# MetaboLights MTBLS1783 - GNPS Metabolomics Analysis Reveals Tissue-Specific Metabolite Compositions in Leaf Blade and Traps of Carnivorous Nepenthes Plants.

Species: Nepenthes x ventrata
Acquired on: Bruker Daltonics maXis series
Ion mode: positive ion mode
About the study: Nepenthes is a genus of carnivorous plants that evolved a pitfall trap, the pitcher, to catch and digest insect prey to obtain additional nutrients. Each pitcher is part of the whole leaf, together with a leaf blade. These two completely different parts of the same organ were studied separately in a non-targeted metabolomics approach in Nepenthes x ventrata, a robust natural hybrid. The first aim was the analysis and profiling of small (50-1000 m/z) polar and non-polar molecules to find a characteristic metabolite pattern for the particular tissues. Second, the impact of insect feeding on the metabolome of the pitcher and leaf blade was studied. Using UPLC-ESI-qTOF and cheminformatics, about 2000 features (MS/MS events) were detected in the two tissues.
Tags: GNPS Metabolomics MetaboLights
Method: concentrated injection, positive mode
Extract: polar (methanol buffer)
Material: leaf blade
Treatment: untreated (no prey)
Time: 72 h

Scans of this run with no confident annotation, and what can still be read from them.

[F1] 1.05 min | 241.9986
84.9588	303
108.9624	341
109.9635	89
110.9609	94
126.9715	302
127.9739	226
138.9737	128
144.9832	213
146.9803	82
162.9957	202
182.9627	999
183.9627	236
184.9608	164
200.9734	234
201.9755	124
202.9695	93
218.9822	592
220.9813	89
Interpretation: Likely inorganic or metal-containing ion.

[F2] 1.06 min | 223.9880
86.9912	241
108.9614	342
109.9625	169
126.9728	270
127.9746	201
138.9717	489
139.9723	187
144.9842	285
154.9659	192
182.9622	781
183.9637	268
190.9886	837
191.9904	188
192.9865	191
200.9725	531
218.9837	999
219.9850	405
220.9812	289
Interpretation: Likely inorganic or metal-containing ion.

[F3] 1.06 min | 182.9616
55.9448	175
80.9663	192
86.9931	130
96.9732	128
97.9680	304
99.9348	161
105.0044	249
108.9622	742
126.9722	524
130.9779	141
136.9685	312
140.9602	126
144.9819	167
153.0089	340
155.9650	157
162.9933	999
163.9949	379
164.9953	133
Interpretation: Likely inorganic or metal-containing ion.

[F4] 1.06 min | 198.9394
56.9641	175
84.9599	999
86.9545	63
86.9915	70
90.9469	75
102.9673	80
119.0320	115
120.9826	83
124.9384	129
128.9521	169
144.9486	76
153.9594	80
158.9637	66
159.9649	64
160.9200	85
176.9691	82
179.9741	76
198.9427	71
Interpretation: Likely inorganic or metal-containing ion.

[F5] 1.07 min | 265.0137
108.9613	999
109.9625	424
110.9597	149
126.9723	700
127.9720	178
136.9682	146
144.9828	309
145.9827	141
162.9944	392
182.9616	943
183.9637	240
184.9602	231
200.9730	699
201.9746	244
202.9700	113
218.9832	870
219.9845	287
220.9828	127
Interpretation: Likely inorganic or metal-containing ion.

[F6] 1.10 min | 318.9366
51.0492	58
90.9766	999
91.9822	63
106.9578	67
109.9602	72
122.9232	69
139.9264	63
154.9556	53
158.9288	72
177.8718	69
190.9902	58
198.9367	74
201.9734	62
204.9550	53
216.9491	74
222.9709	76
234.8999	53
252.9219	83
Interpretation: Likely inorganic or metal-containing ion.

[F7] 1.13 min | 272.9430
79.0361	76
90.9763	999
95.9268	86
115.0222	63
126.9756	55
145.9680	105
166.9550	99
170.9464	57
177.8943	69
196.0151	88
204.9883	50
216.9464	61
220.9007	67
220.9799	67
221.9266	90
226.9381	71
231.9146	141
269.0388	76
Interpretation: Likely inorganic or metal-containing ion.

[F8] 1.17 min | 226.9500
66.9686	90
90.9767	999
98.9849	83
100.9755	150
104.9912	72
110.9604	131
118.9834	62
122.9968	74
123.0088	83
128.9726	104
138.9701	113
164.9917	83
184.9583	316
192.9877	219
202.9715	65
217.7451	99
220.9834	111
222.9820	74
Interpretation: Likely inorganic or metal-containing ion.

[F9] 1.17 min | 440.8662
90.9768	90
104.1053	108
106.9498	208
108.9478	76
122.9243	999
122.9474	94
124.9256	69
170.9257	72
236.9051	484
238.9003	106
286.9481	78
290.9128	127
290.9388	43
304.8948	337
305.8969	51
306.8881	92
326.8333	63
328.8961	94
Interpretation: Likely inorganic or metal-containing ion.

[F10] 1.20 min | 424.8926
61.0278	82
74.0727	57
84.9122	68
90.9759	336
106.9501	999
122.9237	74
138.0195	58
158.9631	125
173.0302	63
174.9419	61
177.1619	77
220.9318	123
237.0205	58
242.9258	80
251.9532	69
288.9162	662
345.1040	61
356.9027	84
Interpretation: Likely inorganic or metal-containing ion.

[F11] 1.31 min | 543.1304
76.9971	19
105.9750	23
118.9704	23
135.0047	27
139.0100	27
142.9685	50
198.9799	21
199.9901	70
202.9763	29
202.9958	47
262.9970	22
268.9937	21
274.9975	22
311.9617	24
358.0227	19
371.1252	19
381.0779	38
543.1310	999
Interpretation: Ion formula probably C21H28NaO15+. This scan alone may not settle the call.

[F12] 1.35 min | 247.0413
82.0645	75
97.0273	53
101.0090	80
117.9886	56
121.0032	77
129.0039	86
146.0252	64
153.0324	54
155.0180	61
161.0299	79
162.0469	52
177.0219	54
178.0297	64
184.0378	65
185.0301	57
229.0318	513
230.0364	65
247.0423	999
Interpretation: Ion formula C7H12NaO8+; adduct and structure open. This scan alone may not settle the call.

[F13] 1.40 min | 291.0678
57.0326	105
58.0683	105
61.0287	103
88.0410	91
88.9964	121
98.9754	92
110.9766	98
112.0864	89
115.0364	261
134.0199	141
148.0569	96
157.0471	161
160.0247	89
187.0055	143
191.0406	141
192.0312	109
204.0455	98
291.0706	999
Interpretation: Losses from the precursor: C6H8O6 to 115.0364. Small ions: 112.0864 C5H10N3+, 61.0287 C2H5O2+, 57.0326 C3H5O+. No formula scored well. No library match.

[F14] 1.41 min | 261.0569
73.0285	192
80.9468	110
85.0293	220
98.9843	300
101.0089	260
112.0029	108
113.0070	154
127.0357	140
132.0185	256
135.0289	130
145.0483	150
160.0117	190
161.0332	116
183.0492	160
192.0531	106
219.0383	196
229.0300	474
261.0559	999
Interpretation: Ion formula probably C8H14NaO8+. Another ion of the same compound would help confirm this.

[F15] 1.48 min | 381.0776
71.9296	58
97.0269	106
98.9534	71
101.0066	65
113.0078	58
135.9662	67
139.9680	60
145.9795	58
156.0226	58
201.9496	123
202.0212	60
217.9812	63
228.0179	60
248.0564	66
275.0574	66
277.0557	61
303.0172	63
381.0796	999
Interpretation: Ion formula probably C15H18NaO10+. This scan alone may not settle the call.
